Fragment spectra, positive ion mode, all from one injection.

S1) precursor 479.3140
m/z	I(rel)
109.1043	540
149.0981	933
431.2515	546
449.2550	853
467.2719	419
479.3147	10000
Best ion formula, uncertain: C24H48O7P+. Possibly formed in the source. tR 6.9 min.

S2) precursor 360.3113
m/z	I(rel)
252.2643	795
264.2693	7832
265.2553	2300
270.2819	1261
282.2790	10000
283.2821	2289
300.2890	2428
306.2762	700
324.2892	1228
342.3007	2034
A weak lead: Cer 20:0;O3, C20H41NO4, [M+H]+. Estimated probability 0.68. tR 7.2 min.
Peak assignments: 342.3007: C20H40NO3+ (loss of H2O); 324.2892: C20H38NO2+ (loss of 2 H2O); 300.2890: C18H38NO2+ (loss of C2H4O2); 282.2790: C18H36NO+ (loss of C2H6O3); 270.2819: C17H36NO+ (loss of C3H6O3); 265.2553: C18H33O+ (loss of C2H9NO3); 264.2693: C18H34N+ (loss of C2H8O4)

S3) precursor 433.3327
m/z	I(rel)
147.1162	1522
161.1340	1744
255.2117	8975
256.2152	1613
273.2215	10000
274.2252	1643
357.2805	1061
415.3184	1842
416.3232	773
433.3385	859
[M+H]+ of C27H44O4; a weak lead is Barbourgenin, CC1C2C(CC3C4CCC5CC(O)CCC5(C)C4CCC32C)OC12CCC(CO)CO2 or something close to it. Estimated probability 0.50. tR 7.6 min.
Peak assignments: 433.3385: precursor; 357.2805: C24H37O2+ (loss of C3H8O2); 273.2215: C19H29O+ (loss of C8H16O3); 255.2117: C19H27+ (loss of C8H18O4); 161.1340: C12H17+; 147.1162: C11H15+

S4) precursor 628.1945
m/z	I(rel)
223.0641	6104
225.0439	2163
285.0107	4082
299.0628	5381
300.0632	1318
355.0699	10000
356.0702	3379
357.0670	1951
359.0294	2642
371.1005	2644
Likely siloxane background ion. Estimated probability 0.95. tR 9.4 min.

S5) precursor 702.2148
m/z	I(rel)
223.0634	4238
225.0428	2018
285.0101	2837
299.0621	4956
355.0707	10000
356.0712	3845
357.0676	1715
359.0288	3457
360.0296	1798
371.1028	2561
Likely siloxane background ion. Estimated probability 0.95. tR 9.9 min.

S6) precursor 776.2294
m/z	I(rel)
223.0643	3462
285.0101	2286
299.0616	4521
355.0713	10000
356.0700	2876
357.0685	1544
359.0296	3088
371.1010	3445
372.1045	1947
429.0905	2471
Likely siloxane background ion. Estimated probability 0.95. tR 10.4 min.

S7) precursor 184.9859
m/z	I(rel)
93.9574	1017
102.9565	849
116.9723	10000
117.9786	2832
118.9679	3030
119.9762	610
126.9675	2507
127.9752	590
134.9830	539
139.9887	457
Likely inorganic or metal-containing ion. Estimated probability 0.80. tR 10.7 min.

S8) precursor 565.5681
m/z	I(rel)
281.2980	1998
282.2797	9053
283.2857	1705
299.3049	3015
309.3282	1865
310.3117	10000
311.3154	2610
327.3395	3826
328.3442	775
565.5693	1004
Likely N-[2-(hexadecanoylamino)ethyl]octadecanamide, CCCCCCCCCCCCCCCCCC(=O)NCCNC(=O)CCCCCCCCCCCCCCC or a close isomer (C36H72N2O2, [M+H]+). Likely class: Fatty Acyls. Estimated probability 0.73. tR 10.8 min.
Possible structures for C36H72N2O2 [M+H]+ (probability): N-[2-(hexadecanoylamino)ethyl]octadecanamide, CCCCCCCCCCCCCCCCCC(=O)NCCNC(=O)CCCCCCCCCCCCCCC 0.73; none of these 0.27
Peak assignments: 565.5693: precursor; 327.3395: C20H43N2O+; 310.3117: C20H40NO+; 309.3282: C20H41N2+; 299.3049: C18H39N2O+; 282.2797: C18H36NO+; 281.2980: C18H37N2+

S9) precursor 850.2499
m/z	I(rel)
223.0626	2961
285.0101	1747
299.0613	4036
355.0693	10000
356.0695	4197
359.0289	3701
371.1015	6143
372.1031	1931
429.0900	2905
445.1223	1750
Likely siloxane background ion. Estimated probability 0.95. tR 10.9 min.

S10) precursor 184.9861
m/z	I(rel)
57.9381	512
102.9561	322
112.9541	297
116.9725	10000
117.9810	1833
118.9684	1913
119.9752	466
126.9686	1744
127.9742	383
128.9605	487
Likely inorganic or metal-containing ion. Estimated probability 0.80. tR 11.2 min.

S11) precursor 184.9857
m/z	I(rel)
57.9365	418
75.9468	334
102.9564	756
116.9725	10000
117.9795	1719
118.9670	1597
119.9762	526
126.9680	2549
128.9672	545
Likely inorganic or metal-containing ion. Estimated probability 0.80. tR 11.8 min.

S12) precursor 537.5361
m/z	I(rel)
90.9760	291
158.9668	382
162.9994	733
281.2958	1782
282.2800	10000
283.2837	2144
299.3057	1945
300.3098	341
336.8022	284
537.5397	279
[M+H]+ of C34H68N2O2; a weak lead is N-[2-(hexadecanoylamino)ethyl]hexadecanamide, CCCCCCCCCCCCCCCC(=O)NCCNC(=O)CCCCCCCCCCCCCCC or something close to it. Estimated probability 0.67. tR 12.0 min.
Possible structures for C34H68N2O2 [M+H]+ (probability): N-[2-(hexadecanoylamino)ethyl]hexadecanamide, CCCCCCCCCCCCCCCC(=O)NCCNC(=O)CCCCCCCCCCCCCCC 0.67; none of these 0.33
Peak assignments: 537.5397: precursor; 299.3057: C18H39N2O+; 282.2800: C18H36NO+; 281.2958: C18H37N2+

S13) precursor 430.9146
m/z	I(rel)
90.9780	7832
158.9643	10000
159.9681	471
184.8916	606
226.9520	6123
Likely inorganic or metal-containing ion. Estimated probability 0.80. tR 12.2 min.

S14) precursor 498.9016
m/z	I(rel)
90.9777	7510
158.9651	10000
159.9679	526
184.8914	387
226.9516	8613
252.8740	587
Probably not a sample metabolite as such: salt cluster ion, C7H3O10F6Na6+. Estimated probability 0.96. tR 12.3 min.

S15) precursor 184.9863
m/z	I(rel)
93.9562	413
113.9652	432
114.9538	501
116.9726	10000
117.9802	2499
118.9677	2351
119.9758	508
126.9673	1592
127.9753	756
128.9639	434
Likely inorganic or metal-containing ion. Estimated probability 0.80. tR 12.3 min.

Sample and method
Species: Rattus norvegicus
MS platform: impact
Study design: Untargeted LC-MS/MS metabolomics of rat cecal contents arranged in a 96-deep-well plate, with blank wells interleaved between samples.
Material: cecal content
Method: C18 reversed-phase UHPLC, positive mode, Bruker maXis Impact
Tags: GNPS, Metabolomics
Repository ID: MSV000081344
